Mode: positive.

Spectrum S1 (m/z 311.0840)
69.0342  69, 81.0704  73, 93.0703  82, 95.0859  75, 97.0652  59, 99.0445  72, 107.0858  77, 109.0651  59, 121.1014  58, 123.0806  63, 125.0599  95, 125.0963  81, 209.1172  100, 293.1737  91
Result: Likely Sulfadimethoxine, COc1cc(NS(=O)(=O)c2ccc(N)cc2)nc(OC)n1 or a close isomer (C12H14N4O4S, [M+H]+). A better scan would help confirm this. Confidence 0.77. Elutes at 3.6 min.
Ranked candidates for C12H14N4O4S [M+H]+: Sulfadimethoxine, COc1cc(NS(=O)(=O)c2ccc(N)cc2)nc(OC)n1 (0.35) | Sulfadoxine, COc1ncnc(NS(=O)(=O)c2ccc(N)cc2)c1OC (0.07) | sulphamoprine, COc1cc(OC)nc(NS(=O)(=O)c2ccc(N)cc2)n1 (0.05) | something else (0.53)
Fragment ions: 69.0342 C4H5O+ | 81.0704 C6H9+ | 93.0703 C7H9+ | 95.0859 C7H11+ | 97.0652 C6H9O+ | 99.0445 C5H7O2+ | 107.0858 C8H11+ | 109.0651 C7H9O+ | 121.1014 C9H13+ (C3H2N4O4S lost) | 123.0806 C8H11O+ (C4H4N4O3S lost) | 125.0599 C7H9O2+ (C5H6N4O2S lost) | 125.0963 C8H13O+ (C4H2N4O3S lost) | 209.1172 C10H15N3O2+•

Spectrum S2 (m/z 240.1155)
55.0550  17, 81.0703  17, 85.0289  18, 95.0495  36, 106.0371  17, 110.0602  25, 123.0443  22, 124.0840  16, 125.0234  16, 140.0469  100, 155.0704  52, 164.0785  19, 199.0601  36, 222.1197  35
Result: Small ions: 81.0703 C6H9+, 55.0550 C4H7+. Elutes at 3.6 min.

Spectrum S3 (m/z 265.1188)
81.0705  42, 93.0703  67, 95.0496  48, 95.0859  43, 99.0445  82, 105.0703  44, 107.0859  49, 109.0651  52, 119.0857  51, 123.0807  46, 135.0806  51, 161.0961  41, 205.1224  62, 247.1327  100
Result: The ion is C13H17N2O4+. A better scan would help confirm this. Confidence 0.98. Elutes at 3.6 min.
Fragment ions: 81.0705 C6H9+ (C7H8N2O4 lost) | 93.0703 C7H9+ (C6H8N2O4 lost) | 95.0496 C6H7O+ (C7H10N2O3 lost) | 95.0859 C7H11+ (C6H6N2O4 lost) | 99.0445 C5H7O2+ (C8H10N2O2 lost) | 105.0703 C8H9+ (C5H8N2O4 lost) | 107.0859 C8H11+ (C5H6N2O4 lost) | 109.0651 C7H9O+ (C6H8N2O3 lost) | 119.0857 C9H11+ (C4H6N2O4 lost) | 123.0807 C8H11O+ (C5H6N2O3 lost) | 135.0806 C9H11O+ (C4H6N2O3 lost) | 161.0961 C11H13O+ (C2H4N2O3 lost)

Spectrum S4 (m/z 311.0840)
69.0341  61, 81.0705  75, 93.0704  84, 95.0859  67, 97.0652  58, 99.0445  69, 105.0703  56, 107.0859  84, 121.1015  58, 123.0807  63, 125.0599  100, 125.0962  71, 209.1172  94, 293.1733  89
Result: Likely Sulfadimethoxine, COc1cc(NS(=O)(=O)c2ccc(N)cc2)nc(OC)n1 or a close isomer (C12H14N4O4S, [M+H]+). A better scan would help confirm this. Confidence 0.74. Elutes at 3.7 min.
Ranked candidates for C12H14N4O4S [M+H]+: Sulfadimethoxine, COc1cc(NS(=O)(=O)c2ccc(N)cc2)nc(OC)n1 (0.31) | Sulfadoxine, COc1ncnc(NS(=O)(=O)c2ccc(N)cc2)c1OC (0.06) | sulphamoprine, COc1cc(OC)nc(NS(=O)(=O)c2ccc(N)cc2)n1 (0.05) | something else (0.58)
Fragment ions: 69.0341 C4H5O+ | 81.0705 C6H9+ | 93.0704 C7H9+ | 95.0859 C7H11+ | 97.0652 C6H9O+ | 99.0445 C5H7O2+ | 105.0703 C8H9+ | 107.0859 C8H11+ | 121.1015 C9H13+ (C3H2N4O4S lost) | 123.0807 C8H11O+ (C4H4N4O3S lost) | 125.0599 C7H9O2+ (C5H6N4O2S lost) | 125.0962 C8H13O+ (C4H2N4O3S lost) | 209.1172 C10H15N3O2+•

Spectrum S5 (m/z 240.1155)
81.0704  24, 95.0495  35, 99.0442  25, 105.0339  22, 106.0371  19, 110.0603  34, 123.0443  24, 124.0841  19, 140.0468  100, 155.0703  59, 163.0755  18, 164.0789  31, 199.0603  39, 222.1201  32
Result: Small ions: 81.0704 C6H9+. Elutes at 3.7 min.

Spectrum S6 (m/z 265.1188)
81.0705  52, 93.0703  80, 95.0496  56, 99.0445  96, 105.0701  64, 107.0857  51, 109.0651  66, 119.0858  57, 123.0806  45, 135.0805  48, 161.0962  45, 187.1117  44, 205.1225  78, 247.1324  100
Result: The ion is C13H17N2O4+. A better scan would help confirm this. Confidence 0.98. Elutes at 3.7 min.
Fragment ions: 81.0705 C6H9+ (C7H8N2O4 lost) | 93.0703 C7H9+ (C6H8N2O4 lost) | 95.0496 C6H7O+ (C7H10N2O3 lost) | 99.0445 C5H7O2+ (C8H10N2O2 lost) | 105.0701 C8H9+ (C5H8N2O4 lost) | 107.0857 C8H11+ (C5H6N2O4 lost) | 109.0651 C7H9O+ (C6H8N2O3 lost) | 119.0858 C9H11+ (C4H6N2O4 lost) | 123.0806 C8H11O+ (C5H6N2O3 lost) | 135.0805 C9H11O+ (C4H6N2O3 lost) | 161.0962 C11H13O+ (C2H4N2O3 lost)

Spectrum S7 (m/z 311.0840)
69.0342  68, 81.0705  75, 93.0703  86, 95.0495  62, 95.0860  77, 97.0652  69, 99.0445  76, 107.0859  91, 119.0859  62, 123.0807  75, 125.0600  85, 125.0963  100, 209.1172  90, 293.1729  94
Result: Likely Sulfadimethoxine, COc1cc(NS(=O)(=O)c2ccc(N)cc2)nc(OC)n1 or a close isomer (C12H14N4O4S, [M+H]+). A better scan would help confirm this. Confidence 0.77. Elutes at 3.7 min.
Ranked candidates for C12H14N4O4S [M+H]+: Sulfadimethoxine, COc1cc(NS(=O)(=O)c2ccc(N)cc2)nc(OC)n1 (0.35) | Sulfadoxine, COc1ncnc(NS(=O)(=O)c2ccc(N)cc2)c1OC (0.07) | sulphamoprine, COc1cc(OC)nc(NS(=O)(=O)c2ccc(N)cc2)n1 (0.05) | something else (0.53)
Fragment ions: 69.0342 C4H5O+ | 81.0705 C6H9+ | 93.0703 C7H9+ | 95.0495 C6H7O+ | 95.0860 C7H11+ | 97.0652 C6H9O+ | 99.0445 C5H7O2+ | 107.0859 C8H11+ | 119.0859 C9H11+ (C3H4N4O4S lost) | 123.0807 C8H11O+ (C4H4N4O3S lost) | 125.0600 C7H9O2+ (C5H6N4O2S lost) | 125.0963 C8H13O+ (C4H2N4O3S lost) | 209.1172 C10H15N3O2+•

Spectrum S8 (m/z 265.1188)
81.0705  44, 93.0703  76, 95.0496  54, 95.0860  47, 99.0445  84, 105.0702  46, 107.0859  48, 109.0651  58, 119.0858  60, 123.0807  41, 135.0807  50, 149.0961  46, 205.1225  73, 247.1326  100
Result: The ion is C13H17N2O4+. Class: Carboxylic acids and derivatives. A better scan would help confirm this. Confidence 0.98. Elutes at 3.7 min.
Fragment ions: 81.0705 C6H9+ (C7H8N2O4 lost) | 93.0703 C7H9+ (C6H8N2O4 lost) | 95.0496 C6H7O+ (C7H10N2O3 lost) | 95.0860 C7H11+ (C6H6N2O4 lost) | 99.0445 C5H7O2+ (C8H10N2O2 lost) | 105.0702 C8H9+ (C5H8N2O4 lost) | 107.0859 C8H11+ (C5H6N2O4 lost) | 109.0651 C7H9O+ (C6H8N2O3 lost) | 119.0858 C9H11+ (C4H6N2O4 lost) | 123.0807 C8H11O+ (C5H6N2O3 lost) | 135.0807 C9H11O+ (C4H6N2O3 lost) | 149.0961 C10H13O+ (C3H4N2O3 lost)

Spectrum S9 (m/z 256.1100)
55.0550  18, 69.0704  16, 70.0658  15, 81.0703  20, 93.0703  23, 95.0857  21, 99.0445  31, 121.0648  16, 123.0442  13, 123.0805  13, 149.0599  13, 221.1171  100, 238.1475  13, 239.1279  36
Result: Small ions: 95.0857 C7H11+, 93.0703 C7H9+, 81.0703 C6H9+, 70.0658 C4H8N+, 69.0704 C5H9+, 55.0550 C4H7+. Commonly read as 70.0658 (proline immonium), though other structures fit. Elutes at 3.7 min.

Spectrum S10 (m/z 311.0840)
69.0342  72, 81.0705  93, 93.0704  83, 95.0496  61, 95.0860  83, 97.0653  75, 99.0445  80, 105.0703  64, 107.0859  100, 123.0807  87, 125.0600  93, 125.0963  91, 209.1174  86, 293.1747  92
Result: Likely Sulfadimethoxine, COc1cc(NS(=O)(=O)c2ccc(N)cc2)nc(OC)n1 or a close isomer (C12H14N4O4S, [M+H]+). A better scan would help confirm this. Confidence 0.82. Elutes at 3.7 min.
Ranked candidates for C12H14N4O4S [M+H]+: Sulfadimethoxine, COc1cc(NS(=O)(=O)c2ccc(N)cc2)nc(OC)n1 (0.35) | Sulfadoxine, COc1ncnc(NS(=O)(=O)c2ccc(N)cc2)c1OC (0.07) | sulphamoprine, COc1cc(OC)nc(NS(=O)(=O)c2ccc(N)cc2)n1 (0.05) | something else (0.53)
Fragment ions: 69.0342 C4H5O+ | 81.0705 C6H9+ | 93.0704 C7H9+ | 95.0496 C6H7O+ | 95.0860 C7H11+ | 97.0653 C6H9O+ | 99.0445 C5H7O2+ | 105.0703 C8H9+ | 107.0859 C8H11+ | 123.0807 C8H11O+ (C4H4N4O3S lost) | 125.0600 C7H9O2+ (C5H6N4O2S lost) | 125.0963 C8H13O+ (C4H2N4O3S lost) | 209.1174 C10H15N3O2+•

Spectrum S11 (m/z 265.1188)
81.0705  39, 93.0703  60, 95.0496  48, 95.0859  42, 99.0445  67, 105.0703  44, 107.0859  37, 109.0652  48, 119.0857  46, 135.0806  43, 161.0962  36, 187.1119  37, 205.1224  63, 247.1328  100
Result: The ion is C13H17N2O4+. Class: Carboxylic acids and derivatives. A better scan would help confirm this. Confidence 0.98. Elutes at 3.7 min.
Fragment ions: 81.0705 C6H9+ (C7H8N2O4 lost) | 93.0703 C7H9+ (C6H8N2O4 lost) | 95.0496 C6H7O+ (C7H10N2O3 lost) | 95.0859 C7H11+ (C6H6N2O4 lost) | 99.0445 C5H7O2+ (C8H10N2O2 lost) | 105.0703 C8H9+ (C5H8N2O4 lost) | 107.0859 C8H11+ (C5H6N2O4 lost) | 109.0652 C7H9O+ (C6H8N2O3 lost) | 119.0857 C9H11+ (C4H6N2O4 lost) | 135.0806 C9H11O+ (C4H6N2O3 lost) | 161.0962 C11H13O+ (C2H4N2O3 lost)

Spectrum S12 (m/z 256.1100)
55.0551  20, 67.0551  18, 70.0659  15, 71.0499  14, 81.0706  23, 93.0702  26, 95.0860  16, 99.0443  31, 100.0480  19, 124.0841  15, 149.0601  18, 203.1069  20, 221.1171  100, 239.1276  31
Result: Small ions: 95.0860 C7H11+, 93.0702 C7H9+, 81.0706 C6H9+, 71.0499 C4H7O+, 70.0659 C4H8N+, 67.0551 C5H7+, 55.0551 C4H7+. Elutes at 3.7 min.

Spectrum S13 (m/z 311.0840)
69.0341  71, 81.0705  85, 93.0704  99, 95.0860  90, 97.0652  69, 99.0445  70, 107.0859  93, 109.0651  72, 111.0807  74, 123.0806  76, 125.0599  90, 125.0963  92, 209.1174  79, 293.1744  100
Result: The ion is C12H15N4O4S+. A better scan would help confirm this. Confidence 0.91. Elutes at 3.7 min.
Fragment ions: 69.0341 C4H5O+ | 81.0705 C6H9+ | 93.0704 C7H9+ | 95.0860 C7H11+ | 97.0652 C6H9O+ | 99.0445 C5H7O2+ | 107.0859 C8H11+ | 109.0651 C7H9O+ | 111.0807 C7H11O+ | 123.0806 C8H11O+ (C4H4N4O3S lost) | 125.0599 C7H9O2+ (C5H6N4O2S lost) | 125.0963 C8H13O+ (C4H2N4O3S lost) | 209.1174 C10H15N3O2+•

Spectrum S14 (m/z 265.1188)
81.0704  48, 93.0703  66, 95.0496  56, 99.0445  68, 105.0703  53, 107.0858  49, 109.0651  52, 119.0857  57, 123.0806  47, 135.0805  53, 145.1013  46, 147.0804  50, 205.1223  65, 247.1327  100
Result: The ion is C13H17N2O4+. Class: Carboxylic acids and derivatives. A better scan would help confirm this. Confidence 0.98. Elutes at 3.7 min.
Fragment ions: 81.0704 C6H9+ (C7H8N2O4 lost) | 93.0703 C7H9+ (C6H8N2O4 lost) | 95.0496 C6H7O+ (C7H10N2O3 lost) | 99.0445 C5H7O2+ (C8H10N2O2 lost) | 105.0703 C8H9+ (C5H8N2O4 lost) | 107.0858 C8H11+ (C5H6N2O4 lost) | 109.0651 C7H9O+ (C6H8N2O3 lost) | 119.0857 C9H11+ (C4H6N2O4 lost) | 123.0806 C8H11O+ (C5H6N2O3 lost) | 135.0805 C9H11O+ (C4H6N2O3 lost) | 145.1013 C11H13+ (C2H4N2O4 lost) | 147.0804 C10H11O+ (C3H6N2O3 lost)

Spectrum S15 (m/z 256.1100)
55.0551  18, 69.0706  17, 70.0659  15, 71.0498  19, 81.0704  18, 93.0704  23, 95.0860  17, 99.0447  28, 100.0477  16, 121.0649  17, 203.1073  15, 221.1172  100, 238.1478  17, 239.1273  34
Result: Small ions: 99.0447 C5H7O2+, 95.0860 C7H11+, 93.0704 C7H9+, 81.0704 C6H9+, 71.0498 C4H7O+, 70.0659 C4H8N+, 69.0706 C5H9+, 55.0551 C4H7+. Commonly read as 70.0659 (proline immonium), though other structures fit. Elutes at 3.7 min.

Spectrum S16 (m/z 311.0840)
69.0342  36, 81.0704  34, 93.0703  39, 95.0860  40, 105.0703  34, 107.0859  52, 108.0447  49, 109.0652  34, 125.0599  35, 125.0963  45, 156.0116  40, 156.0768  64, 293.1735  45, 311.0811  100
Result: Likely Sulfadimethoxine, COc1cc(NS(=O)(=O)c2ccc(N)cc2)nc(OC)n1 or a close isomer (C12H14N4O4S, [M+H]+). A better scan would help confirm this. Confidence 0.76. Elutes at 3.7 min.
Ranked candidates for C12H14N4O4S [M+H]+: Sulfadimethoxine, COc1cc(NS(=O)(=O)c2ccc(N)cc2)nc(OC)n1 (0.31) | Sulfadoxine, COc1ncnc(NS(=O)(=O)c2ccc(N)cc2)c1OC (0.06) | sulphamoprine, COc1cc(OC)nc(NS(=O)(=O)c2ccc(N)cc2)n1 (0.05) | something else (0.58)
Fragment ions: 69.0342 C4H5O+ | 81.0704 C6H9+ | 93.0703 C7H9+ | 95.0860 C7H11+ | 105.0703 C8H9+ | 107.0859 C8H11+ | 108.0447 C6H6NO+ | 109.0652 C7H9O+ | 125.0599 C7H9O2+ (C5H6N4O2S lost) | 125.0963 C8H13O+ (C4H2N4O3S lost) | 156.0116 C6H6NO2S+ (C6H9N3O2 lost) | 156.0768 C6H10N3O2+ (C6H5NO2S lost) | 311.0811 C12H15N4O4S+ precursor

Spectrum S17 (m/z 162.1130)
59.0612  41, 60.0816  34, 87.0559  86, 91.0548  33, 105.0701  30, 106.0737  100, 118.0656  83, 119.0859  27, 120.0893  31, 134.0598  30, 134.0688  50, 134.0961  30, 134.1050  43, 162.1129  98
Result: Tentative composition C7H16NO3+. Elutes at 3.7 min.

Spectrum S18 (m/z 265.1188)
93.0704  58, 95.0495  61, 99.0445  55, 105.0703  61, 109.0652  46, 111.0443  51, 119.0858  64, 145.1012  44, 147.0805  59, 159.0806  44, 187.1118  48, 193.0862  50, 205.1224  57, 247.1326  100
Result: The ion is C13H17N2O4+. A better scan would help confirm this. Confidence 0.98. Elutes at 3.7 min.
Fragment ions: 93.0704 C7H9+ (C6H8N2O4 lost) | 95.0495 C6H7O+ (C7H10N2O3 lost) | 99.0445 C5H7O2+ (C8H10N2O2 lost) | 105.0703 C8H9+ (C5H8N2O4 lost) | 109.0652 C7H9O+ (C6H8N2O3 lost) | 111.0443 C6H7O2+ (C7H10N2O2 lost) | 119.0858 C9H11+ (C4H6N2O4 lost) | 145.1012 C11H13+ (C2H4N2O4 lost) | 147.0805 C10H11O+ (C3H6N2O3 lost) | 159.0806 C11H11O+ (C2H6N2O3 lost) | 193.0862 C11H13O3+ (C2H4N2O lost)

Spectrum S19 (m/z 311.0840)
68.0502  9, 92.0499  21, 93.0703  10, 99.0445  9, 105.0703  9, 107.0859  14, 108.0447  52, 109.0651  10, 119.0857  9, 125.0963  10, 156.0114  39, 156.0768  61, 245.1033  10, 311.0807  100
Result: Likely Sulfadimethoxine, COc1cc(NS(=O)(=O)c2ccc(N)cc2)nc(OC)n1 or a close isomer (C12H14N4O4S, [M+H]+). Confidence 0.75. Elutes at 3.7 min.
Ranked candidates for C12H14N4O4S [M+H]+: Sulfadimethoxine, COc1cc(NS(=O)(=O)c2ccc(N)cc2)nc(OC)n1 (0.36) | Sulfadoxine, COc1ncnc(NS(=O)(=O)c2ccc(N)cc2)c1OC (0.11) | sulphamoprine, COc1cc(OC)nc(NS(=O)(=O)c2ccc(N)cc2)n1 (0.04) | something else (0.49)
Fragment ions: 68.0502 C4H6N+ | 92.0499 C6H6N+ | 93.0703 C7H9+ | 99.0445 C5H7O2+ | 105.0703 C8H9+ | 107.0859 C8H11+ | 108.0447 C6H6NO+ | 109.0651 C7H9O+ | 119.0857 C9H11+ (C3H4N4O4S lost) | 125.0963 C8H13O+ (C4H2N4O3S lost) | 156.0114 C6H6NO2S+ (C6H9N3O2 lost) | 156.0768 C6H10N3O2+ (C6H5NO2S lost) | 245.1033 C12H13N4O2+ (H2O2S lost) | 311.0807 C12H15N4O4S+ precursor

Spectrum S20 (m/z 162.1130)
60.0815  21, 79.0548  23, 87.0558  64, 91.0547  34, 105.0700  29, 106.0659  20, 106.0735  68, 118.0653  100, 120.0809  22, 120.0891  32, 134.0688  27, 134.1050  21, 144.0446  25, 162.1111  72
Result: Tentative composition C7H16NO3+. A better scan would help confirm this. Elutes at 3.7 min.

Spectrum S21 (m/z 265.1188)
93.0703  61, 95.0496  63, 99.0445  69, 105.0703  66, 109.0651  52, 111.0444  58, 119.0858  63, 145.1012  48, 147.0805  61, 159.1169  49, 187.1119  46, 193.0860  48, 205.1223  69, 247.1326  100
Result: The ion is C13H17N2O4+. A better scan would help confirm this. Confidence 0.98. Elutes at 3.7 min.
Fragment ions: 93.0703 C7H9+ (C6H8N2O4 lost) | 95.0496 C6H7O+ (C7H10N2O3 lost) | 99.0445 C5H7O2+ (C8H10N2O2 lost) | 105.0703 C8H9+ (C5H8N2O4 lost) | 109.0651 C7H9O+ (C6H8N2O3 lost) | 111.0444 C6H7O2+ (C7H10N2O2 lost) | 119.0858 C9H11+ (C4H6N2O4 lost) | 145.1012 C11H13+ (C2H4N2O4 lost) | 147.0805 C10H11O+ (C3H6N2O3 lost) | 159.1169 C12H15+ (CH2N2O4 lost) | 193.0860 C11H13O3+ (C2H4N2O lost)

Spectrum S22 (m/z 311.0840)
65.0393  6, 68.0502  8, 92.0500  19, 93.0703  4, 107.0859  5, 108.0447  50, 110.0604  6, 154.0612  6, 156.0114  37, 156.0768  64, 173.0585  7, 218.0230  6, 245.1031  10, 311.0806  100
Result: Likely Sulfadimethoxine, COc1cc(NS(=O)(=O)c2ccc(N)cc2)nc(OC)n1 or a close isomer (C12H14N4O4S, [M+H]+). Confidence 0.78. Elutes at 3.7 min.
Ranked candidates for C12H14N4O4S [M+H]+: Sulfadimethoxine, COc1cc(NS(=O)(=O)c2ccc(N)cc2)nc(OC)n1 (0.37) | Sulfadoxine, COc1ncnc(NS(=O)(=O)c2ccc(N)cc2)c1OC (0.11) | sulphamoprine, COc1cc(OC)nc(NS(=O)(=O)c2ccc(N)cc2)n1 (0.04) | something else (0.48)
Fragment ions: 65.0393 C5H5+ | 68.0502 C4H6N+ | 92.0500 C6H6N+ | 93.0703 C7H9+ | 107.0859 C8H11+ | 108.0447 C6H6NO+ | 110.0604 C6H8NO+ | 154.0612 C6H8N3O2+ (C6H7NO2S lost) | 156.0114 C6H6NO2S+ (C6H9N3O2 lost) | 156.0768 C6H10N3O2+ (C6H5NO2S lost) | 173.0585 C9H7N3O+• | 218.0230 C6H8N3O4S+ (C6H7N lost) | 245.1031 C12H13N4O2+ (H2O2S lost) | 311.0806 C12H15N4O4S+ precursor

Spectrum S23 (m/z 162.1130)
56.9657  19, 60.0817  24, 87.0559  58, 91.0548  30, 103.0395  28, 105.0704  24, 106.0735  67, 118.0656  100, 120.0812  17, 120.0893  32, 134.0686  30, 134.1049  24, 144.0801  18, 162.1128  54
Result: The ion is C7H16NO3+. A better scan would help confirm this. Elutes at 3.7 min.

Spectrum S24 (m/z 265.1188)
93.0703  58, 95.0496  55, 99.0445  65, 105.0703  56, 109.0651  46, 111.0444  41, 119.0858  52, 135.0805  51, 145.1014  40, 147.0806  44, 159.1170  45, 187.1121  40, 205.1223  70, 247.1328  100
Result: The ion is C13H17N2O4+. A better scan would help confirm this. Confidence 0.98. Elutes at 3.7 min.
Fragment ions: 93.0703 C7H9+ (C6H8N2O4 lost) | 95.0496 C6H7O+ (C7H10N2O3 lost) | 99.0445 C5H7O2+ (C8H10N2O2 lost) | 105.0703 C8H9+ (C5H8N2O4 lost) | 109.0651 C7H9O+ (C6H8N2O3 lost) | 111.0444 C6H7O2+ (C7H10N2O2 lost) | 119.0858 C9H11+ (C4H6N2O4 lost) | 135.0805 C9H11O+ (C4H6N2O3 lost) | 145.1014 C11H13+ (C2H4N2O4 lost) | 147.0806 C10H11O+ (C3H6N2O3 lost) | 159.1170 C12H15+ (CH2N2O4 lost)

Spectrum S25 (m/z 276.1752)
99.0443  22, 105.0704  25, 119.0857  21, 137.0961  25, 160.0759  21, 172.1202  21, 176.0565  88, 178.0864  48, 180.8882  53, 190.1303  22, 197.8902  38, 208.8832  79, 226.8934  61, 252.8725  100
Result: Small ions: 119.0857 C9H11+, 105.0704 C8H9+. Elutes at 3.7 min.

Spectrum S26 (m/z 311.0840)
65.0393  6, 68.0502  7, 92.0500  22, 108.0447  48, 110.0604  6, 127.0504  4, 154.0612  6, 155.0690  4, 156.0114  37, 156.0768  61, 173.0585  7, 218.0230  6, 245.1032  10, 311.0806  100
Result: Likely Sulfadimethoxine, COc1cc(NS(=O)(=O)c2ccc(N)cc2)nc(OC)n1 or a close isomer (C12H14N4O4S, [M+H]+). Confidence 0.78. Elutes at 3.7 min.
Ranked candidates for C12H14N4O4S [M+H]+: Sulfadimethoxine, COc1cc(NS(=O)(=O)c2ccc(N)cc2)nc(OC)n1 (0.37) | Sulfadoxine, COc1ncnc(NS(=O)(=O)c2ccc(N)cc2)c1OC (0.11) | sulphamoprine, COc1cc(OC)nc(NS(=O)(=O)c2ccc(N)cc2)n1 (0.04) | something else (0.48)
Fragment ions: 65.0393 C5H5+ | 68.0502 C4H6N+ | 92.0500 C6H6N+ | 108.0447 C6H6NO+ | 110.0604 C6H8NO+ | 127.0504 C5H7N2O2+ (C7H8N2O2S lost) | 154.0612 C6H8N3O2+ (C6H7NO2S lost) | 156.0114 C6H6NO2S+ (C6H9N3O2 lost) | 156.0768 C6H10N3O2+ (C6H5NO2S lost) | 173.0585 C9H7N3O+• | 218.0230 C6H8N3O4S+ (C6H7N lost) | 245.1032 C12H13N4O2+ (H2O2S lost) | 311.0806 C12H15N4O4S+ precursor

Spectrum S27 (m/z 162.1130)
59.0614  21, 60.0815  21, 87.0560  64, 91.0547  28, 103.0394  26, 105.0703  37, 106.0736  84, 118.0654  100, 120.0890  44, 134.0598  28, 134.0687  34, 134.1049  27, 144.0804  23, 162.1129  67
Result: The ion is C7H16NO3+. Elutes at 3.7 min.

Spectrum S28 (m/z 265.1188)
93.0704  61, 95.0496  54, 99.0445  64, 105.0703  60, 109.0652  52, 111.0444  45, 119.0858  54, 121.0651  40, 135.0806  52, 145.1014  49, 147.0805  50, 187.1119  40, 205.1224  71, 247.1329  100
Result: The ion is C13H17N2O4+. A better scan would help confirm this. Confidence 0.98. Elutes at 3.7 min.
Fragment ions: 93.0704 C7H9+ (C6H8N2O4 lost) | 95.0496 C6H7O+ (C7H10N2O3 lost) | 99.0445 C5H7O2+ (C8H10N2O2 lost) | 105.0703 C8H9+ (C5H8N2O4 lost) | 109.0652 C7H9O+ (C6H8N2O3 lost) | 111.0444 C6H7O2+ (C7H10N2O2 lost) | 119.0858 C9H11+ (C4H6N2O4 lost) | 121.0651 C8H9O+ (C5H8N2O3 lost) | 135.0806 C9H11O+ (C4H6N2O3 lost) | 145.1014 C11H13+ (C2H4N2O4 lost) | 147.0805 C10H11O+ (C3H6N2O3 lost)

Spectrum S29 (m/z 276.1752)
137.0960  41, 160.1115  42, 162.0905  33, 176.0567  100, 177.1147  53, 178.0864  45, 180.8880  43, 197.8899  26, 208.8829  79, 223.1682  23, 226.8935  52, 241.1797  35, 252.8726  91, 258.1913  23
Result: Tentative composition C20H22N+. This spectrum alone may not be enough to confirm it. Much of the strong signal is not assigned to this ion. Elutes at 3.7 min.

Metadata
Source given for the study: chemicals
Acquired on: Q Exactive Plus
Study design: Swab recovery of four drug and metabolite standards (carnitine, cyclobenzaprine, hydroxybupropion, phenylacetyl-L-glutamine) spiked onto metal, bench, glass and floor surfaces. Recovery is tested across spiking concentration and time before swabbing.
Sample: setting: Metal surface; time: 20160 min; dose: 0.01 uM; material: hydroxybupropion
Study: Swabbing Project Massive Documents data
Tags: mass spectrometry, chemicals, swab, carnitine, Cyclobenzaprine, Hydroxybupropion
